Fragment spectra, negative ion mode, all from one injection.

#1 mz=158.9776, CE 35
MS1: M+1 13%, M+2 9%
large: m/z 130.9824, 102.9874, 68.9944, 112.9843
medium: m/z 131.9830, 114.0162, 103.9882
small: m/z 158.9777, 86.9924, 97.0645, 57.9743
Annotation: Reads as inorganic or metal-containing ion. RT 260 s.

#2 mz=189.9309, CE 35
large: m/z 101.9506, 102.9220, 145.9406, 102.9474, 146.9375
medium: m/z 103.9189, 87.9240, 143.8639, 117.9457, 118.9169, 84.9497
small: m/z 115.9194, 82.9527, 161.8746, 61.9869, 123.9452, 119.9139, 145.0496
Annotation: Reads as inorganic or metal-containing ion. RT 260 s.

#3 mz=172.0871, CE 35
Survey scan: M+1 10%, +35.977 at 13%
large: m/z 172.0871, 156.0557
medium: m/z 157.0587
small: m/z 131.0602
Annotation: Best ion formula, uncertain: C10H10N3-. RT 262 s.

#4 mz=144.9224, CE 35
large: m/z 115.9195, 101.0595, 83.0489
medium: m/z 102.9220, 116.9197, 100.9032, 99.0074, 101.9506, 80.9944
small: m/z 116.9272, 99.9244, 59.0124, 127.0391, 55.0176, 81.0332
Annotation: Reads as inorganic or metal-containing ion. A better scan would help confirm this. The spectrum may be mixed. RT 265 s.

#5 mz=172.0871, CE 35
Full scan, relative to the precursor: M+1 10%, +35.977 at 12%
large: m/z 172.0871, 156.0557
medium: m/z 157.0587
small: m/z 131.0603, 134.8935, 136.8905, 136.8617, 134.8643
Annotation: Best ion formula, uncertain: C10H10N3-. RT 275 s.

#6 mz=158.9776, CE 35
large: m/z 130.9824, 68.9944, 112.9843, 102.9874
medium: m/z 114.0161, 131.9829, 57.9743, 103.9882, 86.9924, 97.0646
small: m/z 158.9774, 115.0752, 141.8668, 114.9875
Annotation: Reads as inorganic or metal-containing ion. The spectrum may be mixed. RT 280 s.

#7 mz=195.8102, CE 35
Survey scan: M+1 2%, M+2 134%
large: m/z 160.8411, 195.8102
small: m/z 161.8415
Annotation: Reads as inorganic or metal-containing ion. RT 283 s.

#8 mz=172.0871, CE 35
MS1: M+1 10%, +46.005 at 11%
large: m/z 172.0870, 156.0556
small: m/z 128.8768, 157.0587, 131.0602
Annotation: Best ion formula, uncertain: C10H10N3-. RT 287 s.

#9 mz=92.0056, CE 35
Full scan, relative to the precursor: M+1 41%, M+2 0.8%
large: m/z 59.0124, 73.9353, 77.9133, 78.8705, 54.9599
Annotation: Reads as inorganic or metal-containing ion. RT 290 s.

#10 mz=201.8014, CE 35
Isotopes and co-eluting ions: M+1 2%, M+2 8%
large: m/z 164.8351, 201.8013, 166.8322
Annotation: Reads as inorganic or metal-containing ion. RT 291 s.

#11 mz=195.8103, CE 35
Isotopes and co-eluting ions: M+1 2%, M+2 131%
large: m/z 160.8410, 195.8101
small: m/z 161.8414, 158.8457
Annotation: Reads as inorganic or metal-containing ion. RT 296 s.

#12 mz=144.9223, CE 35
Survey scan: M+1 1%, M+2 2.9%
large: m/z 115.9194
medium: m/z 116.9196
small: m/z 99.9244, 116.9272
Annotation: Reads as inorganic or metal-containing ion. RT 298 s.

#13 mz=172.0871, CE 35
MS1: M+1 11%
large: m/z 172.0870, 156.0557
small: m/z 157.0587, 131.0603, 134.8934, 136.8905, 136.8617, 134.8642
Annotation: Best ion formula, uncertain: C10H10N3-. RT 300 s.

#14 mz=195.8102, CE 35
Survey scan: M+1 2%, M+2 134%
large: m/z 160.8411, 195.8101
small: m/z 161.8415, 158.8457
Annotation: Reads as inorganic or metal-containing ion. RT 308 s.

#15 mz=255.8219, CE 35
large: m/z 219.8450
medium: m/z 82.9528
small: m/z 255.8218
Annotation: Reads as inorganic or metal-containing ion. RT 309 s.

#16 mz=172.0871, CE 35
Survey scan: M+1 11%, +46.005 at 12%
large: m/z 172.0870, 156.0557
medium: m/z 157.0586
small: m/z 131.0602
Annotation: Best ion formula, uncertain: C10H10N3-. RT 313 s.

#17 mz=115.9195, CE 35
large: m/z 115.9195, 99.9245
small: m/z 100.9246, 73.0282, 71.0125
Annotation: Reads as inorganic or metal-containing ion. RT 315 s.

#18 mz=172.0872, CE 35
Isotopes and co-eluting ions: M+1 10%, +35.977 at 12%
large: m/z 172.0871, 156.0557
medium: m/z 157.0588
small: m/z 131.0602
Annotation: Best ion formula, uncertain: C10H10N3-. RT 337 s.

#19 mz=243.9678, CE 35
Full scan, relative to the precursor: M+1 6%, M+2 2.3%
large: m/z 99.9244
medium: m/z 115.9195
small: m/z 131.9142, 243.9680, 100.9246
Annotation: Reads as inorganic or metal-containing ion. RT 343 s.

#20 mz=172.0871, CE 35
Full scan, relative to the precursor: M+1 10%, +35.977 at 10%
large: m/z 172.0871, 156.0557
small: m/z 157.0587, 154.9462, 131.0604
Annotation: Best ion formula, uncertain: C10H10N3-. RT 349 s.

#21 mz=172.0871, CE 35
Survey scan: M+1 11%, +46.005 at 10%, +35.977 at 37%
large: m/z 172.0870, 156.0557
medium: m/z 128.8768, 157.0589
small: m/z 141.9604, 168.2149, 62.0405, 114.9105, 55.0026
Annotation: Best ion formula, uncertain: C10H10N3-. RT 372 s.

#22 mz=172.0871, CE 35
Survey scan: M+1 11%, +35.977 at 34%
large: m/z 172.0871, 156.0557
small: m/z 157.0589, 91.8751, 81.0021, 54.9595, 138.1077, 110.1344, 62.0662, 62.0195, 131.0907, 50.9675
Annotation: Best ion formula, uncertain: C10H10N3-. RT 699 s.

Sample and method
Acquired on: Thermo Q Exactive Orbitrap
Study design: Retinal metabolite changes in transgenic Xenopus laevis after optic nerve crush injury, compared with sham surgery and uninjured contralateral controls. Retinas were sampled 12 and 27 days after injury, with pooled retinas per sample.
This injection: run type: pooled QC; material: Eye tissue; chromatography: HILIC; Thermo Accucore Amide HILIC (150 x 2.1mm, 2.6um)
Title: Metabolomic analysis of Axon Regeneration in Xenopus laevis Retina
